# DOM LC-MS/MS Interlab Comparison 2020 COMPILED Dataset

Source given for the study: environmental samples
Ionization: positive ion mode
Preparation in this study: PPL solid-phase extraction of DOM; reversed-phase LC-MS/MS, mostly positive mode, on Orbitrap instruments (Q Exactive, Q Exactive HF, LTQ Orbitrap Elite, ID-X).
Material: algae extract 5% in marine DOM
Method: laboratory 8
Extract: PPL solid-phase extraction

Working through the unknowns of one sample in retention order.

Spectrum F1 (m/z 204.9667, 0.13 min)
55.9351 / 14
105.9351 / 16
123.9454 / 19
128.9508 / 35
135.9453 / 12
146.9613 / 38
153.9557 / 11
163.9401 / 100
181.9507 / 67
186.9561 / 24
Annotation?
Likely inorganic or metal-containing ion.

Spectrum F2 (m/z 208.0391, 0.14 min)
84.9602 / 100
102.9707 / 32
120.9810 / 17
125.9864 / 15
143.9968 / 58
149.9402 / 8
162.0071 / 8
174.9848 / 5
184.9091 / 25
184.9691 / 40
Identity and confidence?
Probably not a sample metabolite as such: calcium adduct ion, CaC7H10N3O2+.

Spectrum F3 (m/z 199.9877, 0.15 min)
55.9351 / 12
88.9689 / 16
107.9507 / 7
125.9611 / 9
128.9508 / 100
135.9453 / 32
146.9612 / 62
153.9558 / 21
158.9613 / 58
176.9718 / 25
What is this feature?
Likely inorganic or metal-containing ion.

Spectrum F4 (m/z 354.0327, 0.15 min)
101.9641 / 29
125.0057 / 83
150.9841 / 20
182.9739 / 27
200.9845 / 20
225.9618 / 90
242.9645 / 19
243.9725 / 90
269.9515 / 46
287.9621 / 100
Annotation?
Likely inorganic or metal-containing ion.

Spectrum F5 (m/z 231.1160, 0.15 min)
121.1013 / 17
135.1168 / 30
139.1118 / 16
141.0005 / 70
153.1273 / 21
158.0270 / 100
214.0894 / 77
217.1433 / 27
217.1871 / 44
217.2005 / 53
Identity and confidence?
Tentative composition C10H19N2O2S+.
Annotated peaks: 214.0894 C10H16NO2S+; 158.0270 C6H8NO2S+; 153.1273 C10H17O+; 139.1118 C9H15O+; 135.1168 C10H15+; 121.1013 C9H13+

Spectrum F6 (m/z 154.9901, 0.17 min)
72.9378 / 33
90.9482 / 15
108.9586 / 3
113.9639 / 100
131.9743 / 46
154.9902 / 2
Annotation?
Likely inorganic or metal-containing ion.

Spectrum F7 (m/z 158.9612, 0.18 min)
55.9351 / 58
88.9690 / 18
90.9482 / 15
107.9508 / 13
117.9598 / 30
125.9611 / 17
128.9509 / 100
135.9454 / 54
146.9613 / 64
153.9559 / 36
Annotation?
Likely inorganic or metal-containing ion.

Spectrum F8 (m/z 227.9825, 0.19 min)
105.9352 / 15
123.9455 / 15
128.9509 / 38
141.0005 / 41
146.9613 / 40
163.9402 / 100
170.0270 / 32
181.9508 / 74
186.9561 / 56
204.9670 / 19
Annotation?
Likely inorganic or metal-containing ion.

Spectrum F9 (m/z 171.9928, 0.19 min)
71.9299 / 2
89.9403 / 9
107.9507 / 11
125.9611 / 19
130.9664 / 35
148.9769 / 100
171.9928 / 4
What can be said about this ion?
Likely inorganic or metal-containing ion.

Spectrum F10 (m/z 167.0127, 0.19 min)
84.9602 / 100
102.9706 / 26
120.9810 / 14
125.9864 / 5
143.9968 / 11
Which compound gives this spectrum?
Likely inorganic or metal-containing ion.

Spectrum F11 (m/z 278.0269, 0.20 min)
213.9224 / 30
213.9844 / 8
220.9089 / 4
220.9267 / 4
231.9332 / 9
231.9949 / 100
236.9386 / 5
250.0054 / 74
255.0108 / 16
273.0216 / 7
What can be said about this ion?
Likely metal adduct ion.

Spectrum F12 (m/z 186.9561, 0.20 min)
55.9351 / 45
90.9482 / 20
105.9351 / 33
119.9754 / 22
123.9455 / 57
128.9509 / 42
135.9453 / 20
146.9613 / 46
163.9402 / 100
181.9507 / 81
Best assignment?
Likely inorganic or metal-containing ion.

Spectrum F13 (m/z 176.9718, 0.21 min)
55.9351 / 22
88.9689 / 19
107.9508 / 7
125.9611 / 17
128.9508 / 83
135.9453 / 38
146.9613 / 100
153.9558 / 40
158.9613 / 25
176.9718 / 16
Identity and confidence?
Likely inorganic or metal-containing ion.

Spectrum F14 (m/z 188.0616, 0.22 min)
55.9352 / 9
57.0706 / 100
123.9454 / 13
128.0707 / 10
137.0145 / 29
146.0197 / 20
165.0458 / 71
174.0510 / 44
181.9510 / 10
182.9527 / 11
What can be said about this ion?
Low-mass fragments fit 128.0707 C6H10NO2+.

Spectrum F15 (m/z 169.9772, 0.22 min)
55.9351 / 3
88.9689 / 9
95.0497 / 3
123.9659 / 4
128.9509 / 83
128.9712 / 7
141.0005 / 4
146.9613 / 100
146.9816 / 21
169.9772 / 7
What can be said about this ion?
Likely inorganic or metal-containing ion.

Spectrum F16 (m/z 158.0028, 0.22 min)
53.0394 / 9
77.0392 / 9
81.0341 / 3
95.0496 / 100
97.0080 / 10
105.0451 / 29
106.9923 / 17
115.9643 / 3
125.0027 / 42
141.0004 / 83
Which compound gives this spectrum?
Low-mass fragments fit 77.0392 C6H5+.

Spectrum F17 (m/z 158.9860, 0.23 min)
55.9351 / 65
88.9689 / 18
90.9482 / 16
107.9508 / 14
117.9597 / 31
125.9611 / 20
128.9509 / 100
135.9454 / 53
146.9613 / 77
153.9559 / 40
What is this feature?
Likely inorganic or metal-containing ion.

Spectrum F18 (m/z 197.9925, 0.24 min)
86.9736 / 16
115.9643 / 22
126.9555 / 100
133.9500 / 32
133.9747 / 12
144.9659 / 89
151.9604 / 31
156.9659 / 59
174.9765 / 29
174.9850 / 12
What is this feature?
Likely inorganic or metal-containing ion.

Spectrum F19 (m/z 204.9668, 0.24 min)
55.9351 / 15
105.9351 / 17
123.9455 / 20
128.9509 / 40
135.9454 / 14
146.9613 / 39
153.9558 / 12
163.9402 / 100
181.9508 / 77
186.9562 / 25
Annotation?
Likely inorganic or metal-containing ion.

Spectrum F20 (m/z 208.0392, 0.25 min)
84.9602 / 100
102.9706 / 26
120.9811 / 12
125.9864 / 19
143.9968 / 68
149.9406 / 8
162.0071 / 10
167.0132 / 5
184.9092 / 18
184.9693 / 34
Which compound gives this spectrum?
Probably not a sample metabolite as such: calcium adduct ion, CaC7H10N3O2+.

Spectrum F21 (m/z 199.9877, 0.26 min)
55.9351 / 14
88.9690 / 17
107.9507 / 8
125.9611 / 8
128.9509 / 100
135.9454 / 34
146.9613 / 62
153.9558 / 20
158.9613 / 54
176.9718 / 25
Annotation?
Likely inorganic or metal-containing ion.

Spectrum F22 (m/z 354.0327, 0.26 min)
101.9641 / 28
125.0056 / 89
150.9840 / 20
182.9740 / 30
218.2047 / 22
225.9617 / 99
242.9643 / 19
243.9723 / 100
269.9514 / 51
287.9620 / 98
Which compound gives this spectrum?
Likely inorganic or metal-containing ion.

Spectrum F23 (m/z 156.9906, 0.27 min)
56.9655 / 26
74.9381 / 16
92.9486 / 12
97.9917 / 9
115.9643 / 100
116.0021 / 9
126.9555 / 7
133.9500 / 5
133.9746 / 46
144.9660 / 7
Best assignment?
Likely inorganic or metal-containing ion.

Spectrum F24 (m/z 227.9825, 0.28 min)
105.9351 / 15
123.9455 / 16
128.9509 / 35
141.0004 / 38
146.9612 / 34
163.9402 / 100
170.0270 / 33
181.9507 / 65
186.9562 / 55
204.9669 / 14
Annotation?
Likely inorganic or metal-containing ion.

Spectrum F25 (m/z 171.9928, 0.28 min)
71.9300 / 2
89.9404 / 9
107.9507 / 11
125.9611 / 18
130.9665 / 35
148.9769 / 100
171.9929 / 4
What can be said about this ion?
Likely inorganic or metal-containing ion.

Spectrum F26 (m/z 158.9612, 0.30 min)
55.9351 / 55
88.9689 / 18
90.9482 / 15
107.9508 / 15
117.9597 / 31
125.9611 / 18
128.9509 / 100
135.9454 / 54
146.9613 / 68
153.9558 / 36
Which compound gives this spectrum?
Likely inorganic or metal-containing ion.

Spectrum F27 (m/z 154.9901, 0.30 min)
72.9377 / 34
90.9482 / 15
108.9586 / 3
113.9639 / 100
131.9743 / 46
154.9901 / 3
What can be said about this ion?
Likely inorganic or metal-containing ion.

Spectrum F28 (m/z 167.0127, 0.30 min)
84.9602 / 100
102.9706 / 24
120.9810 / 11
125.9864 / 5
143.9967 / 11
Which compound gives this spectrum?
Likely inorganic or metal-containing ion.

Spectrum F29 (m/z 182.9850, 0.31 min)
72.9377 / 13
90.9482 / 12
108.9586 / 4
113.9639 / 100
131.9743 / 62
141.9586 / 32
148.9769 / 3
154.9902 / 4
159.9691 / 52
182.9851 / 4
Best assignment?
Likely inorganic or metal-containing ion.

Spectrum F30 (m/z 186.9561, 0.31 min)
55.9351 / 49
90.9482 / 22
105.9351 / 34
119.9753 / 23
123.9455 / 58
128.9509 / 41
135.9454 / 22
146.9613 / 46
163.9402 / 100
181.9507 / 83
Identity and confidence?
Likely inorganic or metal-containing ion.

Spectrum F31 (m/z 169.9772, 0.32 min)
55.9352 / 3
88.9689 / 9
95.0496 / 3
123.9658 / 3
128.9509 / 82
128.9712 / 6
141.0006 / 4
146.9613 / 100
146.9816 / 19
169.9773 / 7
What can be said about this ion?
Likely inorganic or metal-containing ion.

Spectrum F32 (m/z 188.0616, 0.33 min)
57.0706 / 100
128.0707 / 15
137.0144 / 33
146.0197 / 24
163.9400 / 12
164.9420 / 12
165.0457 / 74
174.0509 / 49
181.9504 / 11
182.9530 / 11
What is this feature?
Low-mass fragments fit 128.0707 C6H10NO2+.

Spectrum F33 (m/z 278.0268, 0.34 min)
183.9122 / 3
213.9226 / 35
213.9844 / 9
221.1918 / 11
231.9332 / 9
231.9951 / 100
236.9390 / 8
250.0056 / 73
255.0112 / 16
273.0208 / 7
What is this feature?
Likely metal adduct ion.

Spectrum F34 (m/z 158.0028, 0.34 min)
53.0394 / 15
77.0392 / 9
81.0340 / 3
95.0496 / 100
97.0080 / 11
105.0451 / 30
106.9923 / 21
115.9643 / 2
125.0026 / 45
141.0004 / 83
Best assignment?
Low-mass fragments fit 77.0392 C6H5+.
